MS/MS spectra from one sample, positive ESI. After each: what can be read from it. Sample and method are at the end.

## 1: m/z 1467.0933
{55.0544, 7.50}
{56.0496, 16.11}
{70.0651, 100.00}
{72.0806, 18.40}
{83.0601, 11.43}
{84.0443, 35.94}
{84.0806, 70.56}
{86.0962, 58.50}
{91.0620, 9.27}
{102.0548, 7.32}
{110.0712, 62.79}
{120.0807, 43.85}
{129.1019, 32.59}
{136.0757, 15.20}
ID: Small ions: 136.0757 C8H10NO+, 129.1019 C6H13N2O+, 120.0807 C8H10N+, 110.0712 C5H8N3+, 102.0548 C4H8NO2+, 86.0962 C5H12N+, 84.0806 C5H10N+, 84.0443 C4H6NO+, 83.0601 C4H7N2+, 72.0806 C4H10N+, 70.0651 C4H8N+, 56.0496 C3H6N+, 55.0544 C4H7+. Often a marker: 136.0757 (tyrosine immonium), 120.0807 (phenylalanine immonium), 110.0712 (histidine immonium); isomers are possible. No confident formula. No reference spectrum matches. tR 7.7 min.

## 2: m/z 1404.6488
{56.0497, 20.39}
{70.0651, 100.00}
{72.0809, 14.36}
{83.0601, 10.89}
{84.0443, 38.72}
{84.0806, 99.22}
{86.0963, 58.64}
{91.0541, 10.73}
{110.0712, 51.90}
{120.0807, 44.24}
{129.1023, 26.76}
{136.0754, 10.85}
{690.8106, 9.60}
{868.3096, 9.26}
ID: Small ions: 136.0754 C8H10NO+, 129.1023 C6H13N2O+, 120.0807 C8H10N+, 110.0712 C5H8N3+, 91.0541 C7H7+, 86.0963 C5H12N+, 84.0806 C5H10N+, 84.0443 C4H6NO+, 83.0601 C4H7N2+, 72.0809 C4H10N+, 70.0651 C4H8N+, 56.0497 C3H6N+. Often a marker: 120.0807 (phenylalanine immonium), 110.0712 (histidine immonium), 86.0963 (leucine or isoleucine immonium); isomers are possible. No confident formula. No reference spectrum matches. tR 7.8 min.

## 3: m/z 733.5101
{57.0700, 13.96} [C4H9+]
{59.0493, 79.64} [C3H7O+]
{73.0282, 15.25} [C3H5O2+]
{87.0440, 19.48} [C4H7O2+]
{89.0596, 100.00}
{90.0632, 7.08}
{101.0595, 13.87} [C5H9O2+]
{103.0752, 20.50} [C5H11O2+]
{133.0854, 42.16}
{145.1215, 8.31} [C8H17O2+]
{147.1017, 12.56} [C7H15O3+]
{184.0728, 8.72}
{434.9037, 6.08}
{727.0824, 7.25}
ID: Best ion formula, uncertain: C41H75NaO7P+. This ion alone may not settle the call. (p = 0.51). tR 9.1 min.

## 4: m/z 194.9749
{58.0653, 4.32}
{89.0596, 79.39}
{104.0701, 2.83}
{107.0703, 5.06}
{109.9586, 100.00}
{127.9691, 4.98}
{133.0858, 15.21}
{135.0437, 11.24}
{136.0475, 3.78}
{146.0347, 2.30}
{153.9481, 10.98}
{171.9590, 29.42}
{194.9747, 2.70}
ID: Likely inorganic or metal-containing ion. (p = 0.80). tR 8.6 min.

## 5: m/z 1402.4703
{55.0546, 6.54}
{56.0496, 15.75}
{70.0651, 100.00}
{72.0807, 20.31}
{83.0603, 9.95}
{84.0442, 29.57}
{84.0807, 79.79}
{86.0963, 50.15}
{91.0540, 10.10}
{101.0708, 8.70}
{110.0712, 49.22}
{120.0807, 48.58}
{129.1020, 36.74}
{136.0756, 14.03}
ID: Small ions: 136.0756 C8H10NO+, 129.1020 C6H13N2O+, 120.0807 C8H10N+, 110.0712 C5H8N3+, 101.0708 C4H9N2O+, 91.0540 C7H7+, 86.0963 C5H12N+, 84.0807 C5H10N+, 84.0442 C4H6NO+, 83.0603 C4H7N2+, 72.0807 C4H10N+, 70.0651 C4H8N+, 56.0496 C3H6N+, 55.0546 C4H7+. Often a marker: 120.0807 (phenylalanine immonium), 110.0712 (histidine immonium), 86.0963 (leucine or isoleucine immonium); isomers are possible. No confident formula. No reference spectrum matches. tR 7.2 min.

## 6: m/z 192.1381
{72.0445, 6.16} [C3H6NO+]
{91.0669, 2.72}
{100.0755, 4.17} [C5H10NO+]
{105.9628, 9.35}
{106.9663, 4.08}
{107.9599, 5.18}
{109.0648, 9.59} [C7H9O+]
{119.0491, 100.00} [C8H7O+]
{123.9647, 12.29}
{125.8463, 2.77}
{146.0297, 2.98}
{146.0968, 6.82} [C10H12N+]
{184.8118, 3.02}
{192.1380, 57.81} [C12H18NO+ (precursor)]
ID: Ion formula C12H18NO+; adduct and structure open. Class: Benzene and substituted derivatives. This scan alone may not settle the call. (p = 0.98). tR 8.6 min.

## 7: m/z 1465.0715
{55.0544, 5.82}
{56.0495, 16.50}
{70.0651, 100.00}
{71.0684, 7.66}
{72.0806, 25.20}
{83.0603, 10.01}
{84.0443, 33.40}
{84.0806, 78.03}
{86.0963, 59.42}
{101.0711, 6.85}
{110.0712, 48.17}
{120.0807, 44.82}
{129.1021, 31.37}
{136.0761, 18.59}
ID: Small ions: 136.0761 C8H10NO+, 129.1021 C6H13N2O+, 120.0807 C8H10N+, 110.0712 C5H8N3+, 101.0711 C4H9N2O+, 86.0963 C5H12N+, 84.0806 C5H10N+, 84.0443 C4H6NO+, 83.0603 C4H7N2+, 72.0806 C4H10N+, 70.0651 C4H8N+, 56.0495 C3H6N+, 55.0544 C4H7+. Often a marker: 136.0761 (tyrosine immonium), 120.0807 (phenylalanine immonium), 110.0712 (histidine immonium); isomers are possible. No confident formula. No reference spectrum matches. tR 7.5 min.

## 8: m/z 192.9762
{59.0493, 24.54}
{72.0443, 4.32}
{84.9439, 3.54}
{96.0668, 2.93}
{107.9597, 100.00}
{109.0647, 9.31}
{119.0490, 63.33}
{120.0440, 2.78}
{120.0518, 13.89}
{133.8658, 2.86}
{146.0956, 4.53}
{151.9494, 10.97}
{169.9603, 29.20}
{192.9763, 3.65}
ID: No confident formula. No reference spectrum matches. tR 8.8 min.

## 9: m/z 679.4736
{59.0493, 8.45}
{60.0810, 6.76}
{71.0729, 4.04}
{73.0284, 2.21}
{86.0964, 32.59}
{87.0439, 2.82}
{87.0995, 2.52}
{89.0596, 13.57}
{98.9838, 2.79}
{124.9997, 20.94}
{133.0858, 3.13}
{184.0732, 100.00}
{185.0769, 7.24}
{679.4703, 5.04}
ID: Ion formula C35H69NO9P+; adduct and structure open. Class: Glycerophospholipids. What was isolated is the M+1 isotope of that ion. (p = 0.93). tR 8.9 min.

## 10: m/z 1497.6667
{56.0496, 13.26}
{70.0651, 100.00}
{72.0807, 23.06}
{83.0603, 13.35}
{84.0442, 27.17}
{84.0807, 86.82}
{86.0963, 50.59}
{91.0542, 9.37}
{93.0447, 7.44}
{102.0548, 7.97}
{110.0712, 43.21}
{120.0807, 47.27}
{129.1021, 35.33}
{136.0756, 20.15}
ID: Small ions: 136.0756 C8H10NO+, 129.1021 C6H13N2O+, 120.0807 C8H10N+, 110.0712 C5H8N3+, 102.0548 C4H8NO2+, 93.0447 C5H5N2+, 91.0542 C7H7+, 86.0963 C5H12N+, 84.0807 C5H10N+, 84.0442 C4H6NO+, 83.0603 C4H7N2+, 72.0807 C4H10N+, 70.0651 C4H8N+, 56.0496 C3H6N+. Often a marker: 136.0756 (tyrosine immonium), 120.0807 (phenylalanine immonium), 110.0712 (histidine immonium); isomers are possible. No confident formula. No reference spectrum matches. tR 7.1 min.

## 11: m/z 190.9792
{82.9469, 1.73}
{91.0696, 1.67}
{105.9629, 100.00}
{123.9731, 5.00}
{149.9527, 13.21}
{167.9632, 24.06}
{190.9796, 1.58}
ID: Likely inorganic or metal-containing ion. (p = 0.80). tR 8.6 min.

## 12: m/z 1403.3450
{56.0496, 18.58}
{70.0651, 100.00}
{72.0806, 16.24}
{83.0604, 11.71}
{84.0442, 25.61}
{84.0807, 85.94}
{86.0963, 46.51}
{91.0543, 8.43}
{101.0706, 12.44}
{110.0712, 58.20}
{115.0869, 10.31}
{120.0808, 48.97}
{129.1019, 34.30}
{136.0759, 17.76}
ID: Small ions: 136.0759 C8H10NO+, 129.1019 C6H13N2O+, 120.0808 C8H10N+, 115.0869 C5H11N2O+, 110.0712 C5H8N3+, 101.0706 C4H9N2O+, 91.0543 C7H7+, 86.0963 C5H12N+, 84.0807 C5H10N+, 84.0442 C4H6NO+, 83.0604 C4H7N2+, 72.0806 C4H10N+, 70.0651 C4H8N+, 56.0496 C3H6N+. Often a marker: 136.0759 (tyrosine immonium), 120.0808 (phenylalanine immonium), 110.0712 (histidine immonium); isomers are possible. No confident formula. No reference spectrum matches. tR 7.2 min.

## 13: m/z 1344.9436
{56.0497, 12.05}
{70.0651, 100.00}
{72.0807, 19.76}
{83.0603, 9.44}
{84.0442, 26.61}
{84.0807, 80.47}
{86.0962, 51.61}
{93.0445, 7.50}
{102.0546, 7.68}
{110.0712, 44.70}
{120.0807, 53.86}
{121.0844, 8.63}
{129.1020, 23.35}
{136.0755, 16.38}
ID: Small ions: 136.0755 C8H10NO+, 129.1020 C6H13N2O+, 120.0807 C8H10N+, 110.0712 C5H8N3+, 102.0546 C4H8NO2+, 93.0445 C5H5N2+, 86.0962 C5H12N+, 84.0807 C5H10N+, 84.0442 C4H6NO+, 83.0603 C4H7N2+, 72.0807 C4H10N+, 70.0651 C4H8N+, 56.0497 C3H6N+. Often a marker: 136.0755 (tyrosine immonium), 120.0807 (phenylalanine immonium), 110.0712 (histidine immonium); isomers are possible. No confident formula. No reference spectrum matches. tR 7.6 min.

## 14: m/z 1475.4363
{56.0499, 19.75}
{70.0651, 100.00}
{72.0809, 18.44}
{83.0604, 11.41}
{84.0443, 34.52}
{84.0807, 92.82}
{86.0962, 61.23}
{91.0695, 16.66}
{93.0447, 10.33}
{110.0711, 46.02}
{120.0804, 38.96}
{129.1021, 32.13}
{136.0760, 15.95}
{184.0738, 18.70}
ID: Small ions: 136.0760 C8H10NO+, 129.1021 C6H13N2O+, 120.0804 C8H10N+, 110.0711 C5H8N3+, 93.0447 C5H5N2+, 86.0962 C5H12N+, 84.0807 C5H10N+, 84.0443 C4H6NO+, 83.0604 C4H7N2+, 72.0809 C4H10N+, 70.0651 C4H8N+, 56.0499 C3H6N+. Often a marker: 136.0760 (tyrosine immonium), 120.0804 (phenylalanine immonium), 110.0711 (histidine immonium); isomers are possible. No confident formula. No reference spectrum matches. tR 7.5 min.

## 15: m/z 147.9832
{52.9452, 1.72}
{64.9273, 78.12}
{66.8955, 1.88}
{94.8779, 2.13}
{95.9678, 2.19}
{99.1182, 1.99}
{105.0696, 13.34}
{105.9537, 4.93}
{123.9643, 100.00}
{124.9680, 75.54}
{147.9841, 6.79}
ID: Likely inorganic or metal-containing ion. (p = 0.80). tR 8.9 min.

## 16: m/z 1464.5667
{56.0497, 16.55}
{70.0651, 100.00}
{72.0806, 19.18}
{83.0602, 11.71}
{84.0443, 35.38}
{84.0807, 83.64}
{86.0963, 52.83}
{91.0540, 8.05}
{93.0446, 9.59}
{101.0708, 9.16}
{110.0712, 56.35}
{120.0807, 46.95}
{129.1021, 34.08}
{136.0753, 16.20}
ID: Small ions: 136.0753 C8H10NO+, 129.1021 C6H13N2O+, 120.0807 C8H10N+, 110.0712 C5H8N3+, 101.0708 C4H9N2O+, 93.0446 C5H5N2+, 91.0540 C7H7+, 86.0963 C5H12N+, 84.0807 C5H10N+, 84.0443 C4H6NO+, 83.0602 C4H7N2+, 72.0806 C4H10N+, 70.0651 C4H8N+, 56.0497 C3H6N+. Often a marker: 136.0753 (tyrosine immonium), 120.0807 (phenylalanine immonium), 110.0712 (histidine immonium); isomers are possible. No confident formula. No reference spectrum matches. tR 7.5 min.

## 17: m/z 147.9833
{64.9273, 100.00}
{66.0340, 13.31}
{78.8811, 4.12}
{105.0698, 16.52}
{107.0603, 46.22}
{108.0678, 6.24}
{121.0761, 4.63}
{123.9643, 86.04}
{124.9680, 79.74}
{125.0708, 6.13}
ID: Likely inorganic or metal-containing ion. This scan alone may not settle the call. (p = 0.78). tR 9.8 min.

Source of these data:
Species: Mus musculus
Mass spectrometer: Q Exactive
This injection: extract: 70% methanol; material: blood serum; genotype: Baat knockout
Study: BAAT knockout mouse metabolome
Tags: Mouse, bile acid, BAAT
Accession: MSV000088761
